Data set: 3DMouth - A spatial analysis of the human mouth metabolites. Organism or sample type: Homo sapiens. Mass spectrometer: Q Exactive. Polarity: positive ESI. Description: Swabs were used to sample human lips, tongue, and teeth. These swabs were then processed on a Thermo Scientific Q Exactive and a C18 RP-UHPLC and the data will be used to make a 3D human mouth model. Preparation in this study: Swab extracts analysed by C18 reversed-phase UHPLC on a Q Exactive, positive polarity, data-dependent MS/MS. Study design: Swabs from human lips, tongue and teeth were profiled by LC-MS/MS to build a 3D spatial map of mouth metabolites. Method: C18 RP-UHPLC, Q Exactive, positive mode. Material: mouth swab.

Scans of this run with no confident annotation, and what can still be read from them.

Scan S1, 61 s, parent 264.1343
**TOP** 116.071 [C5H10NO2+ (C8H8N2O lost)]
**HIGH** 114.092 [C6H12NO+ (C7H6N2O2 lost)]
**MID** 88.077 [C4H10NO+ (C9H8N2O2 lost)] / 117.075 / 264.138 [C13H18N3O3+ precursor]
**LOW** 158.119
Assignment: Best ion formula, uncertain: C13H18N3O3+. Likely class: Carboxylic acids and derivatives. (p = 0.62)

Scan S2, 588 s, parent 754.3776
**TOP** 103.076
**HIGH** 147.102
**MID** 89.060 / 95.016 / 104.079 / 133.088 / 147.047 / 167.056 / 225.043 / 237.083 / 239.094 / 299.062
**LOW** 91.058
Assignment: By mass alone: 89.060 C4H9O2+. No confident formula. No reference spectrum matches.

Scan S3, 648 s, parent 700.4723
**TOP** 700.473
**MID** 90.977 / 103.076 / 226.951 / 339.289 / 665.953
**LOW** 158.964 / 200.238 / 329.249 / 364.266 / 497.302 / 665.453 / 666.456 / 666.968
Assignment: No confident formula. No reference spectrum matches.

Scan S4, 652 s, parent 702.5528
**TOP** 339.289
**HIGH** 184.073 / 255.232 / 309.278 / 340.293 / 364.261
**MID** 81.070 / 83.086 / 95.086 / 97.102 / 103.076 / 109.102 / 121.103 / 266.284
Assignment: Ranked ion formulas (unconfirmed): C39H76NO9+ (90% of fragment height). Top candidate: [M+H]+ of C39H75NO9. Under C39H76NO9+: fragments: 339.289 C21H39O3+, 309.278 C20H37O2+, 266.284 C18H36N+, 255.232 C16H31O2+, 121.103 C9H13+, 109.102 C8H13+, 103.076 C5H11O2+, 97.102 C7H13+, 95.086 C7H11+, 83.086 C6H11+, 81.070 C6H9+. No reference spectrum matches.
